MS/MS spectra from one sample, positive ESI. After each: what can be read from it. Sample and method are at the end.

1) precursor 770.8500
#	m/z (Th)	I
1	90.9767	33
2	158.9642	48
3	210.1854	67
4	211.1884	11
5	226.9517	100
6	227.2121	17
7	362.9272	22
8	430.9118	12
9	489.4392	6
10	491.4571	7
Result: Reads as salt cluster ion (C11H11O22Na12+). tR 11.7 min.

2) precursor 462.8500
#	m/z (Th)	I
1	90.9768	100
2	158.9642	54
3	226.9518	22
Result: Reads as salt cluster ion (C4H8O10Cl2Na6K+). tR 11.7 min.

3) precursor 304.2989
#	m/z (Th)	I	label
1	91.0543	40	C7H7+
2	92.0577	3
3	99.0344	2
4	113.0594	3
5	129.9877	10
6	170.0303	2
7	212.2374	22	C14H30N+ (loss of C7H8)
8	213.2416	4
9	236.9914	2
10	304.2994	100	C21H38N+ precursor
Result: Benzododecinium, CCCCCCCCCCCC[N+](C)(C)Cc1ccccc1 or a close isomer (C21H38N, [M]+). Class: Benzene and substituted derivatives. A better scan would help confirm this. tR 11.8 min.
Possible structures for C21H38N [M]+ (probability): Benzododecinium, CCCCCCCCCCCC[N+](C)(C)Cc1ccccc1 0.90; none of these 0.10

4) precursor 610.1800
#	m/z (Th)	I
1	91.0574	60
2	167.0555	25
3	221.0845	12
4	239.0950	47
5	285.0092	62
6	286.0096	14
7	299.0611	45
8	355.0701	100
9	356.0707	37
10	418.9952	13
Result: Likely siloxane background ion. tR 11.8 min.

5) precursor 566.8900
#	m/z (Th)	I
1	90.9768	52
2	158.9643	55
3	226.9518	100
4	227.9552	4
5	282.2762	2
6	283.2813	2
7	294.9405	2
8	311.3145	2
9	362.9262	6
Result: Likely inorganic or metal-containing ion. tR 11.8 min.

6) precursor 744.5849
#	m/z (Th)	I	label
1	85.1013	17	C6H13+
2	87.0442	19	C4H7O2+
3	89.0598	100	C4H9O2+
4	117.0910	14	C6H13O2+
5	131.0343	18	C5H7O4+
6	133.0859	48	C6H13O3+
7	158.9642	6
8	177.1122	15	C8H17O4+
9	226.9523	5
10	252.8759	5
Result: Tentatively CCCCCCCCCCCCCCCCOCCOCCOCCOCCOCCOCCOCCOCCOCCOCCOCCO or a related isomer (C38H78O12, [M+NH4]+). Class: Organooxygen compounds. tR 11.8 min.
Possible structures for C38H78O12 [M+NH4]+ (probability): CCCCCCCCCCCCCCCCOCCOCCOCCOCCOCCOCCOCCOCCOCCOCCOCCO 0.60; none of these 0.40

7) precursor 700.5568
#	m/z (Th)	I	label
1	85.1013	13	C6H13+
2	87.0443	18	C4H7O2+
3	89.0598	100	C4H9O2+
4	90.9767	6
5	97.1014	11	C7H13+
6	117.0911	10	C6H13O2+
7	133.0860	56	C6H13O3+
8	177.1119	18	C8H17O4+
9	226.9518	12
10	243.9405	4
Result: Tentatively CCCCCCCCCCCCCCCCOCCOCCOCCOCCOCCOCCOCCOCCOCCOCCO or a related isomer (C36H74O11, [M+NH4]+). Class: Organooxygen compounds. tR 11.8 min.
Possible structures for C36H74O11 [M+NH4]+ (probability): CCCCCCCCCCCCCCCCOCCOCCOCCOCCOCCOCCOCCOCCOCCOCCO 0.52; none of these 0.48

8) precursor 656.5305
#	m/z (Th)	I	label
1	85.1013	17	C6H13+
2	87.0442	12	C4H7O2+
3	89.0599	100
4	90.9768	20
5	133.0860	59
6	158.9642	16
7	177.1118	14
8	216.9244	14
9	226.9517	22
10	385.1801	22
Result: Tentatively CCCCCCCCCCCCCCCCOCCOCCOCCOCCOCCOCCOCCOCCOCCO or a related isomer (C34H70O10, [M+NH4]+). Class: Organooxygen compounds. tR 11.8 min.
Possible structures for C34H70O10 [M+NH4]+ (probability): CCCCCCCCCCCCCCCCOCCOCCOCCOCCOCCOCCOCCOCCOCCO 0.63; none of these 0.37

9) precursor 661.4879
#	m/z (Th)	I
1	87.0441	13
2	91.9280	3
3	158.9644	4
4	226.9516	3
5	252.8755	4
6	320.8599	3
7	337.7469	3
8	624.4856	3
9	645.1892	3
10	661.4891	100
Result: Composition C34H70NaO10+; not identified further. Another ion of the same compound would help confirm this. tR 11.8 min.

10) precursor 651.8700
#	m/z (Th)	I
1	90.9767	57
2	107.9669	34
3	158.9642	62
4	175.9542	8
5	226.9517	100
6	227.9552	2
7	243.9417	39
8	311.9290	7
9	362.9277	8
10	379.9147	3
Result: Likely inorganic or metal-containing ion. tR 11.8 min.

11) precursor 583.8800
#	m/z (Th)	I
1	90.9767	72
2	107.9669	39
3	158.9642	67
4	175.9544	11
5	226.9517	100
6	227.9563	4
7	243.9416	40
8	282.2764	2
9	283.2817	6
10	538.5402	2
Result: Likely inorganic or metal-containing ion. tR 11.9 min.

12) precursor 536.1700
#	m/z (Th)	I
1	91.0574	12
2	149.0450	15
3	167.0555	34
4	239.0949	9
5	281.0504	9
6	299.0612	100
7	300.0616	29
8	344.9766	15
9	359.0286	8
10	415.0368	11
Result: Likely siloxane background ion. tR 11.9 min.

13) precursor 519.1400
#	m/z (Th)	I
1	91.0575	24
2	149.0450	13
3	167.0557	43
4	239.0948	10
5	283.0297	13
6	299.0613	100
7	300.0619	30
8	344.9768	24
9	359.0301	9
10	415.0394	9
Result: Likely siloxane background ion. tR 11.9 min.

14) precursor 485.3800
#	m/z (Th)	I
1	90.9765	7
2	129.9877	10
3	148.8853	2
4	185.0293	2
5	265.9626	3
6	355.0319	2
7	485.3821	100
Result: Best ion formula, uncertain: C26H54NaO6+. Another ion of the same compound would help confirm this. tR 11.9 min.

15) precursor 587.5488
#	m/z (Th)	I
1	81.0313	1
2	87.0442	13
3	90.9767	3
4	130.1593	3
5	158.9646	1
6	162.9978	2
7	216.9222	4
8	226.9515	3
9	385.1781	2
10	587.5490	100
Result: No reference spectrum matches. No confident formula. tR 11.9 min.

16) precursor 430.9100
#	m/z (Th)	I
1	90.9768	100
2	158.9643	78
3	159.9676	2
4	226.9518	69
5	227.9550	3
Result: Likely inorganic or metal-containing ion. tR 11.9 min.

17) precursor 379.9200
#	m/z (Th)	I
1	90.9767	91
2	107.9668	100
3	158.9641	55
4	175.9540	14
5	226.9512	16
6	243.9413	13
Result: Likely inorganic or metal-containing ion. tR 11.9 min.

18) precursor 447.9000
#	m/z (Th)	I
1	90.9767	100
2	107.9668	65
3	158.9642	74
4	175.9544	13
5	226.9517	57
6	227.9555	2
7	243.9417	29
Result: Likely inorganic or metal-containing ion. tR 12.0 min.

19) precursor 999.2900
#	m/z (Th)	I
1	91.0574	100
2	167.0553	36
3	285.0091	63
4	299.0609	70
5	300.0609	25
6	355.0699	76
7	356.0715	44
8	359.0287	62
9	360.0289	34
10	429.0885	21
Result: Likely siloxane background ion. tR 12.0 min.

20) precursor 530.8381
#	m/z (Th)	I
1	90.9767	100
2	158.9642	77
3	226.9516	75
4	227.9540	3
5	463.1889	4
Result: Reads as salt cluster ion (C5H9O12Cl2Na7K+). tR 12.1 min.

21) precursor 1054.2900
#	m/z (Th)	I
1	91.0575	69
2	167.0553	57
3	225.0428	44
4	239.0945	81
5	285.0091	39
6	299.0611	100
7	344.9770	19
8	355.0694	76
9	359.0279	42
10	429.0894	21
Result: Likely siloxane background ion. tR 12.1 min.

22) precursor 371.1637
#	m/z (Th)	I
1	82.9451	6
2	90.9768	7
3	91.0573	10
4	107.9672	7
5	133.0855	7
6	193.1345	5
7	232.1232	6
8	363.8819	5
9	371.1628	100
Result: Likely siloxane background ion. A better scan would help confirm this. tR 12.1 min.

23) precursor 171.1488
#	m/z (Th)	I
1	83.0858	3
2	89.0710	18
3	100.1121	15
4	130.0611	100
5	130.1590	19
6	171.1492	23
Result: Best ion formula, uncertain: C9H19N2O+. Much of the strong signal is not assigned to this ion. tR 12.1 min.

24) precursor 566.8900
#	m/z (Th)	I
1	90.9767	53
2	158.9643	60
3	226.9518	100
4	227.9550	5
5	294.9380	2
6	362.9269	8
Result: Likely inorganic or metal-containing ion. tR 12.1 min.

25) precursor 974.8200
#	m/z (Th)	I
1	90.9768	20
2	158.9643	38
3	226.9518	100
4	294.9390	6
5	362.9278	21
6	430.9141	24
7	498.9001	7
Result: Reads as salt cluster ion (C14H10O24F6Na13+). tR 12.2 min.

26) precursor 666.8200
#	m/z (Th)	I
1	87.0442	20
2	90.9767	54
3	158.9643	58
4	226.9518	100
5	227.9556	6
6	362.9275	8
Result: Likely inorganic or metal-containing ion. tR 12.2 min.

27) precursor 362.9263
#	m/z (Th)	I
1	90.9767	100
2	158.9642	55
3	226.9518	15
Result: Reads as salt cluster ion (C5H5O10Na6+). tR 12.3 min.

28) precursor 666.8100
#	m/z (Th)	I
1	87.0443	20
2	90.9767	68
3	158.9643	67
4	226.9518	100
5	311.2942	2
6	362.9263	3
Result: Likely inorganic or metal-containing ion. tR 12.3 min.

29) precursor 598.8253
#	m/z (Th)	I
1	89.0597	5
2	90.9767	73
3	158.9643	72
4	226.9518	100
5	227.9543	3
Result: Likely inorganic or metal-containing ion. tR 12.4 min.

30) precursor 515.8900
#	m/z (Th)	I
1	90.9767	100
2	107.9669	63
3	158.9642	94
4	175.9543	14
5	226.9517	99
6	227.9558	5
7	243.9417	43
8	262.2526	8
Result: Likely inorganic or metal-containing ion. tR 12.4 min.

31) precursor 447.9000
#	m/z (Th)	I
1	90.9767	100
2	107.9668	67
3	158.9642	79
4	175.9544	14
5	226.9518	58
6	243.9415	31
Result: Likely inorganic or metal-containing ion. tR 12.4 min.

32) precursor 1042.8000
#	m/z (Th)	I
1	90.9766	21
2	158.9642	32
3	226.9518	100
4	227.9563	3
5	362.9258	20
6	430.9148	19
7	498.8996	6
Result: Reads as salt cluster ion (C15H11O26F6Na14+). tR 12.4 min.

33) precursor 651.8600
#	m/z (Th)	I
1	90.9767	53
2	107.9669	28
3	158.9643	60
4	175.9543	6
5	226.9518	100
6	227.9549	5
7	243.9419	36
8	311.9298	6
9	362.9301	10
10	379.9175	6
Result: Likely inorganic or metal-containing ion. tR 12.4 min.

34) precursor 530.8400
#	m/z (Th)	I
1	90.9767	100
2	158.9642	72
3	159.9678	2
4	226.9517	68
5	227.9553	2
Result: Reads as salt cluster ion (C5H9O12Cl2Na7K+). tR 12.5 min.

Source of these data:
Mass spectrometer: Q Exactive
Study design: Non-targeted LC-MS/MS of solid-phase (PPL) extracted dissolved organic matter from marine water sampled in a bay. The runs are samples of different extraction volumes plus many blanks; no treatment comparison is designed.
Run type: blank
Method: positive mode
Dataset: Marine DOM Hawaii K-Bay Survey
